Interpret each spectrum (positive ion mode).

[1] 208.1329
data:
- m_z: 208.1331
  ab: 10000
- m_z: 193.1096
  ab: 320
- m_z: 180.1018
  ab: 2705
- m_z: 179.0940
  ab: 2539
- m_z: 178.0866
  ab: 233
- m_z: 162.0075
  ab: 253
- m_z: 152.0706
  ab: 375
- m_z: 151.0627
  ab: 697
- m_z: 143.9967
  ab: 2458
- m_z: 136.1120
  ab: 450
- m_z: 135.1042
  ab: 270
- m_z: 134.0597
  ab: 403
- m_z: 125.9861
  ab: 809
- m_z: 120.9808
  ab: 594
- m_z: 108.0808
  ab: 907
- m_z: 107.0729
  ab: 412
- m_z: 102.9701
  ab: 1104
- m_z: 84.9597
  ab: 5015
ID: Composition C12H18NO2+; not identified further. This scan alone may not settle the call. RT = 4.6 min

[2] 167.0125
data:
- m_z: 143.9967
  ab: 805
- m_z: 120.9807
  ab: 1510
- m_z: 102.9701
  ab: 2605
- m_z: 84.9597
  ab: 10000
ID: Likely inorganic or metal-containing ion. RT = 4.6 min

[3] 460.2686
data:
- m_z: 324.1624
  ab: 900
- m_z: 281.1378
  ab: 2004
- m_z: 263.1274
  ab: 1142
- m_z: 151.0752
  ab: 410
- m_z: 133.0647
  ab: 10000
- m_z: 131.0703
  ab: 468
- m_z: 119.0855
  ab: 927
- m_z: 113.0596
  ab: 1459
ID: Tentative composition C26H38NO6+. RT = 4.8 min.
Assigned peaks: m/z 281.1378 C15H21O5+ | m/z 263.1274 C15H19O4+ | m/z 151.0752 C9H11O2+ | m/z 133.0647 C9H9O+ | m/z 131.0703 C6H11O3+ | m/z 119.0855 C9H11+ | m/z 113.0596 C6H9O2+

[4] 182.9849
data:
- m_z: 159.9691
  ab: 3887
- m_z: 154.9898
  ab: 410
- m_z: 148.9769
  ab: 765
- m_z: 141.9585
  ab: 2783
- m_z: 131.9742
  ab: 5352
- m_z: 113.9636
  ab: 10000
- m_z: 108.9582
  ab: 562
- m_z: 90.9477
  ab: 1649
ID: Likely inorganic or metal-containing ion. RT = 4.8 min

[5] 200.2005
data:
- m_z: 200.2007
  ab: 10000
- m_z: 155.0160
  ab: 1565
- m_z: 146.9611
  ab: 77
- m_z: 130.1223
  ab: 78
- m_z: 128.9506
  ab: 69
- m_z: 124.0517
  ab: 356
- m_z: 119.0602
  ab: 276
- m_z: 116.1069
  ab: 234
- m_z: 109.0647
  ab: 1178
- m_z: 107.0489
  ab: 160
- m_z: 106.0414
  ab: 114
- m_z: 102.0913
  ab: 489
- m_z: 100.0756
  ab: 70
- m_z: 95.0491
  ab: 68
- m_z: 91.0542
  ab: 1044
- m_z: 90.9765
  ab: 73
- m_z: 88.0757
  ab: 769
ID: Likely formula C12H25NO ([M+H]+, ion C12H26NO+). RT = 4.8 min

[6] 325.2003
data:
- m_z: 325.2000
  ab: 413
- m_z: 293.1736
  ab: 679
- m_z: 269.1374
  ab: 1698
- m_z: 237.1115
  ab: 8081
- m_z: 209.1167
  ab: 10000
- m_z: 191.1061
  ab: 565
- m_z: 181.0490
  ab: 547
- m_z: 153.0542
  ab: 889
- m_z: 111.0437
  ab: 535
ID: Likely formula C18H28O5 ([M+H]+, ion C18H29O5+). RT = 4.9 min.
Assigned peaks: m/z 325.2000 C18H29O5+ precursor | m/z 293.1736 C17H25O4+ | m/z 269.1374 C14H21O5+ | m/z 237.1115 C13H17O4+ | m/z 209.1167 C12H17O3+ | m/z 191.1061 C12H15O2+ | m/z 181.0490 C9H9O4+ | m/z 153.0542 C8H9O3+ | m/z 111.0437 C6H7O2+

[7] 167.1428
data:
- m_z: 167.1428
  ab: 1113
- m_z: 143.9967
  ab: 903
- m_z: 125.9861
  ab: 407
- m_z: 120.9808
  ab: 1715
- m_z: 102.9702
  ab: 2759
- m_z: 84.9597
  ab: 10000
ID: Composition C11H19O+; not identified further. This scan alone may not settle the call. Some main peaks are unassigned, so the spectrum may be mixed. RT = 4.9 min

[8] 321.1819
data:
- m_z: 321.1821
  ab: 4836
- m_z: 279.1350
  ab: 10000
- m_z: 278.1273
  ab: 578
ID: Likely formula C18H20N6 ([M+H]+, ion C18H21N6+). This scan alone may not settle the call. RT = 4.9 min.
Assigned peaks: m/z 321.1821 C18H21N6+ precursor | m/z 279.1350 C15H15N6+

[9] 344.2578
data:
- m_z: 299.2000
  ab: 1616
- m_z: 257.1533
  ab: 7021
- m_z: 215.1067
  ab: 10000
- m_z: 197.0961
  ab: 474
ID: Tentative composition C22H34NO2+. RT = 4.9 min.
Assigned peaks: m/z 299.2000 C20H27O2+ | m/z 257.1533 C17H21O2+ | m/z 215.1067 C14H15O2+

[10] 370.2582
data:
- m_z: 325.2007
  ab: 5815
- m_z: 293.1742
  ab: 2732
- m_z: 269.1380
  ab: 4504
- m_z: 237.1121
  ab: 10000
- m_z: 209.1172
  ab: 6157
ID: Tentative composition C20H36NO5+. RT = 4.9 min.
Assigned peaks: m/z 325.2007 C18H29O5+ | m/z 293.1742 C17H25O4+ | m/z 269.1380 C14H21O5+ | m/z 209.1172 C12H17O3+

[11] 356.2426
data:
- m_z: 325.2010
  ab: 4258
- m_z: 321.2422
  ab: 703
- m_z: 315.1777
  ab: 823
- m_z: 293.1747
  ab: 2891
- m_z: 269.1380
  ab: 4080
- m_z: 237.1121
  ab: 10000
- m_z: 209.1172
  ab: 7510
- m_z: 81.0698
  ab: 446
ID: Likely formula C19H30O5 ([M+NH4]+, ion C19H34NO5+). This scan alone may not settle the call. RT = 4.9 min.
Assigned peaks: m/z 325.2010 C18H29O5+ | m/z 293.1747 C17H25O4+ | m/z 269.1380 C14H21O5+ | m/z 209.1172 C12H17O3+ | m/z 81.0698 C6H9+

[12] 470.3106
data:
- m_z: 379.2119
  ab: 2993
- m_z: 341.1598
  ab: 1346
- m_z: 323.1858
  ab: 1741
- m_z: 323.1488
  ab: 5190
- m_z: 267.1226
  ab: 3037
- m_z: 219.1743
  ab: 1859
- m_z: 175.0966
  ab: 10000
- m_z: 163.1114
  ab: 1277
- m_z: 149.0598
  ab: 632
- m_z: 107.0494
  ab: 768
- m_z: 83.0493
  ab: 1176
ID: Likely formula C25H40O7 ([M+NH4]+, ion C25H44NO7+). RT = 5.0 min.
Candidates for C25H40O7 [M+NH4]+, with the chance of each: CCC(=O)OCC(CO)(CO)COC(=O)CCc1cc(C(C)(C)C)c(O)c(C(C)(C)C)c1 (in silico), p=0.20 | other, p=0.80
Assigned peaks: m/z 341.1598 C17H25O7+ | m/z 323.1858 C18H27O5+ | m/z 267.1226 C14H19O5+ | m/z 219.1743 C15H23O+ | m/z 175.0966 C8H15O4+ | m/z 163.1114 C11H15O+ | m/z 149.0598 C9H9O2+ | m/z 107.0494 C7H7O+ | m/z 83.0493 C5H7O+

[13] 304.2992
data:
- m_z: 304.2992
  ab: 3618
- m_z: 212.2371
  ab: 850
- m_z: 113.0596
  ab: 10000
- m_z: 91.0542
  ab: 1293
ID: Composition C21H38N+; not identified further. Some main peaks are unassigned, so the spectrum may be mixed. RT = 5.0 min

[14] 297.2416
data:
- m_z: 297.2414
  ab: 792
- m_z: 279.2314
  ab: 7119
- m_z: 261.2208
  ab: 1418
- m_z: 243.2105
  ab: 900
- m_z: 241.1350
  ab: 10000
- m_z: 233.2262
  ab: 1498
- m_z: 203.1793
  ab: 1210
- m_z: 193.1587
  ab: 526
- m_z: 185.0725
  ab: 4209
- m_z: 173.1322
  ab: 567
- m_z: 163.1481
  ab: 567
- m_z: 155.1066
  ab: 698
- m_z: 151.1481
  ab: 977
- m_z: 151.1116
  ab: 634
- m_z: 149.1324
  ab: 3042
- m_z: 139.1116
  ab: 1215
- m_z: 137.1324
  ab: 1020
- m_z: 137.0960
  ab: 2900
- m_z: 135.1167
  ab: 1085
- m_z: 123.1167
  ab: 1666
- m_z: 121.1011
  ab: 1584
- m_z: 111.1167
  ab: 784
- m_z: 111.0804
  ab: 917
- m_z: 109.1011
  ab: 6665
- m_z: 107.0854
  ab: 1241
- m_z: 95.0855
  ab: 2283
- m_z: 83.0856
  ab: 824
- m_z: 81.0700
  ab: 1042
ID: Likely formula C18H32O3 ([M+H]+, ion C18H33O3+). RT = 5.0 min.
Assigned peaks: m/z 297.2414 C18H33O3+ precursor | m/z 279.2314 C18H31O2+ | m/z 261.2208 C18H29O+ | m/z 243.2105 C18H27+ | m/z 233.2262 C17H29+ | m/z 203.1793 C15H23+ | m/z 193.1587 C13H21O+ | m/z 163.1481 C12H19+ | m/z 155.1066 C9H15O2+ | m/z 151.1481 C11H19+ | m/z 151.1116 C10H15O+ | m/z 149.1324 C11H17+ | m/z 139.1116 C9H15O+ | m/z 137.1324 C10H17+ | m/z 137.0960 C9H13O+ | m/z 135.1167 C10H15+ | m/z 123.1167 C9H15+ | m/z 121.1011 C9H13+ | m/z 111.1167 C8H15+ | m/z 111.0804 C7H11O+ | m/z 109.1011 C8H13+ | m/z 107.0854 C8H11+ | m/z 95.0855 C7H11+ | m/z 83.0856 C6H11+ | m/z 81.0700 C6H9+

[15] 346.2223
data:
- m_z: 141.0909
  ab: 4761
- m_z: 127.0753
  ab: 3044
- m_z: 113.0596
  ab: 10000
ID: Likely formula C17H28O6 ([M+NH4]+, ion C17H32NO6+). RT = 5.1 min.
Assigned peaks: m/z 141.0909 C8H13O2+ | m/z 127.0753 C7H11O2+ | m/z 113.0596 C6H9O2+

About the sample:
Sample origin: Homo sapiens
MS platform: Q Exactive
Extract: methanol-water (1:1)
Clinical group: no disease reported
Method: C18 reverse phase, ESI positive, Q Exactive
Material: tooth powder
Data set: phase2 1000 teeth
MassIVE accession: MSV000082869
